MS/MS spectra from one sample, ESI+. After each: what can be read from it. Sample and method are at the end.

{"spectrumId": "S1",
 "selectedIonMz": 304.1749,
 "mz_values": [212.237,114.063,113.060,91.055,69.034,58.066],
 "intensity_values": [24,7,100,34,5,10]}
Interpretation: Fragments with one fitting formula: 113.060 C6H9O2+, 91.055 C7H7+. Possible markers: 91.055 (benzyl or tropylium). Formula: undetermined. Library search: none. Retention time: 895 s.

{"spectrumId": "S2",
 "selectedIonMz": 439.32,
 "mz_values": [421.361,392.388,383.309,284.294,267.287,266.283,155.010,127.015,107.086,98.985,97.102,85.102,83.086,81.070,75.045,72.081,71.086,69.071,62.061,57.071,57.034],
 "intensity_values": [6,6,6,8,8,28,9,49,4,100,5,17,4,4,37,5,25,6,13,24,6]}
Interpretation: Fragments with one fitting formula: 85.102 C6H13+, 75.045 C3H7O2+, 72.081 C4H10N+, 71.086 C5H11+, 69.071 C5H9+, 62.061 C2H8NO+. Formula: undetermined. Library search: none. Retention time: 895 s.

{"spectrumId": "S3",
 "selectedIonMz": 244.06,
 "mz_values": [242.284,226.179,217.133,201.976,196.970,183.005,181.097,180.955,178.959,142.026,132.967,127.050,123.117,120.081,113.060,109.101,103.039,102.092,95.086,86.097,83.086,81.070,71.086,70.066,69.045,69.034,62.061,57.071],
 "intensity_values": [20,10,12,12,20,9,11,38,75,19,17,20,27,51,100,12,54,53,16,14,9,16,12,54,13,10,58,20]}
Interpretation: Fragments with one fitting formula: 127.050 C5H7N2O2+, 120.081 C8H10N+, 113.060 C6H9O2+, 103.039 C4H7O3+, 102.092 C5H12NO+, 86.097 C5H12N+, 81.070 C6H9+, 70.066 C4H8N+, 69.045 C3H5N2+, 69.034 C4H5O+, 62.061 C2H8NO+. Possible markers: 120.081 (phenylalanine immonium), 70.066 (proline immonium). Formula: undetermined. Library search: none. Retention time: 897 s.

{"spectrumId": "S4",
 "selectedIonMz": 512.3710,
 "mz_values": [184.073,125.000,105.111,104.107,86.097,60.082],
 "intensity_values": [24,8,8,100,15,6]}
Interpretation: Fragments with one fitting formula: 104.107 C5H14NO+, 86.097 C5H12N+. Possible markers: 104.107 (choline). Formula: undetermined. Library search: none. Retention time: 901 s.

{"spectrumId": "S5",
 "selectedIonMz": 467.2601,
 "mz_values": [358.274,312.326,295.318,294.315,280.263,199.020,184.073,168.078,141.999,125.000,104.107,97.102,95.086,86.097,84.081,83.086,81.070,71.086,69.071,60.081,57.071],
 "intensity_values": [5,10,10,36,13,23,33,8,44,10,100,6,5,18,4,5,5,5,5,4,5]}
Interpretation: Fragments with one fitting formula: 104.107 C5H14NO+, 97.102 C7H13+, 86.097 C5H12N+, 71.086 C5H11+. Possible markers: 104.107 (choline). Formula: undetermined. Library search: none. Retention time: 901 s.

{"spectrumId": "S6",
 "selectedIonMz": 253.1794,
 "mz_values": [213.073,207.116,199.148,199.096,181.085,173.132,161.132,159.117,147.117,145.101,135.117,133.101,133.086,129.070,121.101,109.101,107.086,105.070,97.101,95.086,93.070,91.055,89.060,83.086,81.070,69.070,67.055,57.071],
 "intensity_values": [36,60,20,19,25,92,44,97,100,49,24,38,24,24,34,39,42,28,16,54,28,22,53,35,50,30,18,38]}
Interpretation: Fragments with one fitting formula: 133.086 C6H13O3+, 121.101 C9H13+, 109.101 C8H13+, 107.086 C8H11+, 105.070 C8H9+, 97.101 C7H13+, 95.086 C7H11+, 93.070 C7H9+, 91.055 C7H7+, 89.060 C4H9O2+, 83.086 C6H11+, 81.070 C6H9+, 69.070 C5H9+, 67.055 C5H7+. Possible markers: 133.086 (polyethylene glycol unit), 91.055 (benzyl or tropylium), 89.060 (polyethylene glycol unit). Formula: undetermined. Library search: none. Retention time: 909 s.

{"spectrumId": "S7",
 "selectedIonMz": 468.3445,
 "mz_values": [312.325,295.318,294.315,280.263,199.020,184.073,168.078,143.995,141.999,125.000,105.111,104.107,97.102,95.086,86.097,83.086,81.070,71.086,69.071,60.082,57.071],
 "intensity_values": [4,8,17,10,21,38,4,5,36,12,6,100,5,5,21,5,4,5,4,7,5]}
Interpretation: Fragments with one fitting formula: 104.107 C5H14NO+, 97.102 C7H13+, 86.097 C5H12N+, 83.086 C6H11+, 71.086 C5H11+. Possible markers: 104.107 (choline). Formula: undetermined. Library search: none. Retention time: 910 s.

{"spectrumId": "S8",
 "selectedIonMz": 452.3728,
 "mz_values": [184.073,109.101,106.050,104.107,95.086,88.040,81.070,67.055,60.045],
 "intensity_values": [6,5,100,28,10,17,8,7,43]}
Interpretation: Fragments with one fitting formula: 109.101 C8H13+, 106.050 C3H8NO3+, 104.107 C5H14NO+, 95.086 C7H11+, 88.040 C3H6NO2+, 81.070 C6H9+, 67.055 C5H7+, 60.045 C2H6NO+. Possible markers: 104.107 (choline). Formula: undetermined. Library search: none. Retention time: 914 s.

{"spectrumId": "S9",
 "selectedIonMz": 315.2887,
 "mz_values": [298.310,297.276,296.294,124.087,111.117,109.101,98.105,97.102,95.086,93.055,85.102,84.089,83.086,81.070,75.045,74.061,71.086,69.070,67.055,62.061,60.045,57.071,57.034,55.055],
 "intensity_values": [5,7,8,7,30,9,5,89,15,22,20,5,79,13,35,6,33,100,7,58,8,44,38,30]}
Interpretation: Fragments with one fitting formula: 111.117 C8H15+, 109.101 C8H13+, 97.102 C7H13+, 95.086 C7H11+, 93.055 C3H9O3+, 85.102 C6H13+, 83.086 C6H11+, 81.070 C6H9+, 75.045 C3H7O2+, 74.061 C3H8NO+, 71.086 C5H11+, 69.070 C5H9+, 67.055 C5H7+, 62.061 C2H8NO+. Formula: undetermined. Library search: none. Retention time: 915 s.

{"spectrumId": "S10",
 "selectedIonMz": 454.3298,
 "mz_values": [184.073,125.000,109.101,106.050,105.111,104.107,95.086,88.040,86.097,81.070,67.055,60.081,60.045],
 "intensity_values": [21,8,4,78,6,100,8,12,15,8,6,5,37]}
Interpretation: Fragments with one fitting formula: 106.050 C3H8NO3+, 104.107 C5H14NO+, 95.086 C7H11+, 88.040 C3H6NO2+, 86.097 C5H12N+, 81.070 C6H9+, 67.055 C5H7+, 60.045 C2H6NO+. Possible markers: 104.107 (choline). Formula: undetermined. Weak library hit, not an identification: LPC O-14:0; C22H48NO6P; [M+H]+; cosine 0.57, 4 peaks. Retention time: 916 s.

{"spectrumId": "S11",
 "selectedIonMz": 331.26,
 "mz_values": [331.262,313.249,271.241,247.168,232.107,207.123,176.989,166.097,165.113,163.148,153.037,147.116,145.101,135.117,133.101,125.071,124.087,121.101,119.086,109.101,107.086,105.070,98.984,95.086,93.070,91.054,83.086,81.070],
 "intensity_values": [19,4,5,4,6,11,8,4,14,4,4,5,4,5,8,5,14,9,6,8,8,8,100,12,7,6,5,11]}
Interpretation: Fragments with one fitting formula: 125.071 C6H9N2O+, 124.087 C6H10N3+, 121.101 C9H13+, 119.086 C9H11+, 109.101 C8H13+, 107.086 C8H11+, 105.070 C8H9+, 95.086 C7H11+, 93.070 C7H9+, 91.054 C7H7+, 81.070 C6H9+. Formula: undetermined. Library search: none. Retention time: 920 s.

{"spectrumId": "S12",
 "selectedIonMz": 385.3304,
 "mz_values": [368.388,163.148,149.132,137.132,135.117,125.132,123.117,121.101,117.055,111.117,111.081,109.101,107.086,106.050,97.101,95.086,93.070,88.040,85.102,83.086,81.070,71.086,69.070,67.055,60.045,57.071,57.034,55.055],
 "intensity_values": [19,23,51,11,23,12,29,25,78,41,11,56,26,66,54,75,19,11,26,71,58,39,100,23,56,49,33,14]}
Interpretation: Fragments with one fitting formula: 137.132 C10H17+, 125.132 C9H17+, 123.117 C9H15+, 121.101 C9H13+, 117.055 C5H9O3+, 111.117 C8H15+, 111.081 C7H11O+, 109.101 C8H13+, 107.086 C8H11+, 106.050 C3H8NO3+, 97.101 C7H13+, 95.086 C7H11+, 93.070 C7H9+, 88.040 C3H6NO2+, 85.102 C6H13+, 83.086 C6H11+, 81.070 C6H9+, 71.086 C5H11+, 69.070 C5H9+, 67.055 C5H7+. Formula: undetermined. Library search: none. Retention time: 922 s.

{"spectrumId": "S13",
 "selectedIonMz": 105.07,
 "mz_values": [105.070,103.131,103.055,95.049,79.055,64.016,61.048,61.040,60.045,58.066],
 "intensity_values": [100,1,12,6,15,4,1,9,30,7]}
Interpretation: Fragments with one fitting formula: 103.055 C8H7+, 79.055 C6H7+. Formula: undetermined. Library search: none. Retention time: 924 s.

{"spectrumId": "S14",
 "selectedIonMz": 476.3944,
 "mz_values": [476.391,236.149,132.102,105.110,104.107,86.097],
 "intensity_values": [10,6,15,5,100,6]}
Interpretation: Fragments with one fitting formula: 132.102 C6H14NO2+, 104.107 C5H14NO+, 86.097 C5H12N+. Possible markers: 104.107 (choline). Formula: undetermined. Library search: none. Retention time: 932 s.

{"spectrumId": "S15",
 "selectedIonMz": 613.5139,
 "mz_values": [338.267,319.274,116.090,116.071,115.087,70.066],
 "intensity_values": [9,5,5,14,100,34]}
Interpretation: Fragments with one fitting formula: 116.071 C5H10NO2+, 115.087 C5H11N2O+, 70.066 C4H8N+. Possible markers: 70.066 (proline immonium). Formula: undetermined. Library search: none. Retention time: 933 s.

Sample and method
Source: Nostoc punctiforme
Instrument: Q Exactive
Preparation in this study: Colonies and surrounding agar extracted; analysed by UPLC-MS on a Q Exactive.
Sample metadata: extract: colony and surrounding agar; genotype: wild type; medium: BG11 agar (with nitrogen); strain: ATCC 29133 (PCC 73102)
Project: Nostoc punctiforme ATCC 29133
Repository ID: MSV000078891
